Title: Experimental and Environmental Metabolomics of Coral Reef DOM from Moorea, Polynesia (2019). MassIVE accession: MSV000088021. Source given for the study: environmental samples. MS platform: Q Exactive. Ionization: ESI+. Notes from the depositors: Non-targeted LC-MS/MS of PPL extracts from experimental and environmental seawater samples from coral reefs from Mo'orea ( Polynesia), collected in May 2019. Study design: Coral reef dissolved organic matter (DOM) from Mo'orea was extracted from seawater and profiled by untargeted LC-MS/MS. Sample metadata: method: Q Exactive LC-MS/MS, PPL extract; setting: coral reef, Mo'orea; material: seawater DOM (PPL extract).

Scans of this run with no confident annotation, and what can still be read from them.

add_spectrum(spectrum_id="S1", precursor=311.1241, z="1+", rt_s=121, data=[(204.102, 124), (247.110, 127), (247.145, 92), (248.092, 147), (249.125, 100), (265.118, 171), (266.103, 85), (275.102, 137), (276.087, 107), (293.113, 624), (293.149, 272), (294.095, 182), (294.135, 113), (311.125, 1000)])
Likely formula C14H18N2O6 ([M+H]+, ion C14H19N2O6+).
Peaks: 311.125 C14H19N2O6+ precursor; 293.113 C14H17N2O5+ (loss of H2O); 276.087 C14H14NO5+ (loss of H2O + NH3); 275.102 C14H15N2O4+ (loss of 2 H2O); 266.103 C13H16NO5+ (loss of CH3NO); 265.118 C13H17N2O4+ (loss of CH2O2); 248.092 C13H14NO4+ (loss of CH5NO2); 204.102 C12H14NO2+ (loss of C2H5NO4)

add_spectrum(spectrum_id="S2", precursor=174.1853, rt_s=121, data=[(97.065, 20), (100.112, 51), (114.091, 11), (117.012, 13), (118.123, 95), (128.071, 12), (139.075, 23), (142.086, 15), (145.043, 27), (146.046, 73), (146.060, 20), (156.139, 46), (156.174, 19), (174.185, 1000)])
Likely formula C10H23NO ([M+H]+, ion C10H24NO+).

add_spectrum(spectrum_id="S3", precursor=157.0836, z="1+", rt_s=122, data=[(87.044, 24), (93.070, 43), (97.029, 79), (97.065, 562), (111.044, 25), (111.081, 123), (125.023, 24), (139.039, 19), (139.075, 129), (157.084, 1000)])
Likely formula C6H14O3 ([M+Na]+, ion C6H14NaO3+). Another ion of the same compound would help confirm this.
Peaks: 157.084 C6H14NaO3+ precursor; 97.065 C6H9O+ (loss of H5NaO2); 87.044 C4H7O2+ (loss of C2H7NaO)

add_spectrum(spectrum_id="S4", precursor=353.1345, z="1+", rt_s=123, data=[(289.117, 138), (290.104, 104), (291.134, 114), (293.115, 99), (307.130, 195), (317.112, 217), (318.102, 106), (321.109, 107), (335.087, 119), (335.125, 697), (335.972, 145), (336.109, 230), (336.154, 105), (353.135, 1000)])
Ion formula probably C16H21N2O7+.

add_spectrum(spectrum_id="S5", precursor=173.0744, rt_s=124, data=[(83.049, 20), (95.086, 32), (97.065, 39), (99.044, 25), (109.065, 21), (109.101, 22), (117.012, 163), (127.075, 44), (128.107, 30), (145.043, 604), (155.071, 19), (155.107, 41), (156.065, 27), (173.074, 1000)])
Likely formula C7H12N2OS ([M+H]+, ion C7H13N2OS+).
Peaks: 173.074 C7H13N2OS+ precursor; 145.043 C5H9N2OS+ (loss of C2H4); 117.012 C3H5N2OS+ (loss of C4H8); 97.065 C6H9O+ (loss of CH4N2S); 95.086 C7H11+ (loss of H2N2OS)

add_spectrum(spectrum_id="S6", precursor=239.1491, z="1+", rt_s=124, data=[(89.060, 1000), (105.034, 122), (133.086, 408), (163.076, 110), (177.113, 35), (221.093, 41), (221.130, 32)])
Likely pentaethylene glycol, OCCOCCOCCOCCOCCO (C10H22O6, [M+H]+).
Peaks: 133.086 C6H13O3+ (piece *CCOCCOCCO); 105.034 C7H5O+ (loss of C3H18O5); 89.060 C4H9O2+ (piece *CCOCCO)
Structure candidates for C10H22O6 [M+H]+, most likely first: 81% pentaethylene glycol, OCCOCCOCCOCCOCCO; 19% none of these

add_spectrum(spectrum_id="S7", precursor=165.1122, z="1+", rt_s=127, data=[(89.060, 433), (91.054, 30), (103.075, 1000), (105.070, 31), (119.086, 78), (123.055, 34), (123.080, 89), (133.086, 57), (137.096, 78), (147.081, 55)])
Tentatively Triethylene glycol monomethyl ether, COCCOCCOCCO or a related isomer (C7H16O4, [M+H]+).
Peaks: 133.086 C6H13O3+ (loss of CH4O); 103.075 C5H11O2+ (loss of C2H6O2); 89.060 C4H9O2+ (loss of C3H8O2)
Structure candidates for C7H16O4 [M+H]+, most likely first: 10% Triethylene glycol monomethyl ether, COCCOCCOCCO; 90% none of these

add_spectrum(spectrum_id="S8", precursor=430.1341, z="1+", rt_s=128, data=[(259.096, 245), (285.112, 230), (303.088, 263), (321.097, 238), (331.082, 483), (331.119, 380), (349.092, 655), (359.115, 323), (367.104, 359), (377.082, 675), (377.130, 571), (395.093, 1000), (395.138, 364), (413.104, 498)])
Likely formula C18H20O11 ([M+NH4]+, ion C18H24NO11+).
Peaks: 349.092 C17H17O8+ (loss of CH7NO3); 331.082 C17H15O7+ (loss of CH9NO4); 321.097 C16H17O7+ (loss of C2H7NO4); 285.112 C17H17O4+ (loss of CH7NO7); 259.096 C15H15O4+ (loss of C3H9NO7)

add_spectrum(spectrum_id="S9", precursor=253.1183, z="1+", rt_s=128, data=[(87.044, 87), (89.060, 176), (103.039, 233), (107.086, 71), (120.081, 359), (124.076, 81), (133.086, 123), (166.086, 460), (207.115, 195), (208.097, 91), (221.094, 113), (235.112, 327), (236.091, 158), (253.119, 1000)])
Tentatively Ser-phe, NC(CO)C(=O)NC(Cc1ccccc1)C(=O)O or a related isomer (C12H16N2O4, [M+H]+).
Peaks: 253.119 C12H17N2O4+ precursor; 236.091 C12H14NO4+ (loss of NH3); 208.097 C11H14NO3+ (loss of CH3NO); 166.086 C9H12NO2+ (loss of C3H5NO2); 133.086 C6H13O3+ (loss of C6H4N2O); 124.076 C7H10NO+ (loss of C5H7NO3); 120.081 C8H10N+ (loss of C4H7NO4); 107.086 C8H11+ (loss of C4H6N2O4); 103.039 C4H7O3+ (loss of C8H10N2O); 89.060 C4H9O2+ (loss of C8H8N2O2); 87.044 C4H7O2+ (loss of C8H10N2O2)

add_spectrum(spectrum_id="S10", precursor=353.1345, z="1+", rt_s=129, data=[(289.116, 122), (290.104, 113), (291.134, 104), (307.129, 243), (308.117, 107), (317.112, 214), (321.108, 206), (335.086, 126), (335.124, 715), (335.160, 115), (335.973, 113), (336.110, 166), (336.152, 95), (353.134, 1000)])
Composition C16H21N2O7+; not identified further. This scan alone may not settle the call.
Peaks: 353.134 C16H21N2O7+ precursor; 335.124 C16H19N2O6+ (loss of H2O); 321.108 C15H17N2O6+ (loss of CH4O); 307.129 C15H19N2O5+ (loss of CH2O2); 291.134 C15H19N2O4+ (loss of CH2O3); 289.116 C12H19NO7+•

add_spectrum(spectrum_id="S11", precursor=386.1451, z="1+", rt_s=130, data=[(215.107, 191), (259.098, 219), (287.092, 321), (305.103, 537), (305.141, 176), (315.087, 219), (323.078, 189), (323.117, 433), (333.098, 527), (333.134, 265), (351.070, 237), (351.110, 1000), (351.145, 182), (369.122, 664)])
Composition C17H24NO9+; not identified further. This scan alone may not settle the call.

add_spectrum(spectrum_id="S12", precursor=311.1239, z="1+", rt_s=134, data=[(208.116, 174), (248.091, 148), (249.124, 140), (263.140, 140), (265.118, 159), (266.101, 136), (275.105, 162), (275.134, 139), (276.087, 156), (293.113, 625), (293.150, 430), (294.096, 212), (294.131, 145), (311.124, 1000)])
Likely formula C14H18N2O6 ([M+H]+, ion C14H19N2O6+).
Peaks: 311.124 C14H19N2O6+ precursor; 293.113 C14H17N2O5+ (loss of H2O); 276.087 C14H14NO5+ (loss of H2O + NH3); 265.118 C13H17N2O4+ (loss of CH2O2); 249.124 C13H17N2O3+ (loss of CH2O3); 248.091 C13H14NO4+ (loss of CH5NO2)

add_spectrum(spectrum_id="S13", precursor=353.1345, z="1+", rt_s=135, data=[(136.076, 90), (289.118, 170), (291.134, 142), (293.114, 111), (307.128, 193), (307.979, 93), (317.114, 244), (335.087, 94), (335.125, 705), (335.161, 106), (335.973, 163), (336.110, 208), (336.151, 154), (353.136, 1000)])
Ion formula probably C16H21N2O7+.
Peaks: 353.136 C16H21N2O7+ precursor; 335.125 C16H19N2O6+ (loss of H2O); 317.114 C16H17N2O5+ (loss of 2 H2O); 307.128 C15H19N2O5+ (loss of CH2O2); 293.114 C14H17N2O5+ (loss of C2H4O2); 291.134 C15H19N2O4+ (loss of CH2O3); 289.118 C15H17N2O4+ (loss of CH2O2 + H2O); 136.076 C8H10NO+

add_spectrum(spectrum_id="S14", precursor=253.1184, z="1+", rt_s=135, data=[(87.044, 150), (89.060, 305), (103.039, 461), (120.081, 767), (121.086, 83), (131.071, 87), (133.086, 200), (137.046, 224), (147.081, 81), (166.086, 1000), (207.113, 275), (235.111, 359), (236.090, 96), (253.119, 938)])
Tentatively Ser-phe, NC(CO)C(=O)NC(Cc1ccccc1)C(=O)O or a related isomer (C12H16N2O4, [M+H]+).
Peaks: 253.119 C12H17N2O4+ precursor; 207.113 C11H15N2O2+ (loss of CH2O2); 166.086 C9H12NO2+ (loss of C3H5NO2); 147.081 C10H11O+ (loss of C2H6N2O3); 133.086 C6H13O3+ (loss of C6H4N2O); 131.071 C6H11O3+ (loss of C6H6N2O); 120.081 C8H10N+ (loss of C4H7NO4); 103.039 C4H7O3+ (loss of C8H10N2O); 89.060 C4H9O2+ (loss of C8H8N2O2); 87.044 C4H7O2+ (loss of C8H10N2O2)

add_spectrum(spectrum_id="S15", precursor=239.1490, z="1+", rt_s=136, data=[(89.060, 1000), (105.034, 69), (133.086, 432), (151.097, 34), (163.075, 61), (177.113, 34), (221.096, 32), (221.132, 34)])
Likely pentaethylene glycol, OCCOCCOCCOCCOCCO (C10H22O6, [M+H]+). Class: Organooxygen compounds.
Peaks: 133.086 C6H13O3+ (piece *CCOCCOCCO); 105.034 C7H5O+ (loss of C3H18O5); 89.060 C4H9O2+ (piece *CCOCCO)
Structure candidates for C10H22O6 [M+H]+, most likely first: 83% pentaethylene glycol, OCCOCCOCCOCCOCCO; 17% none of these
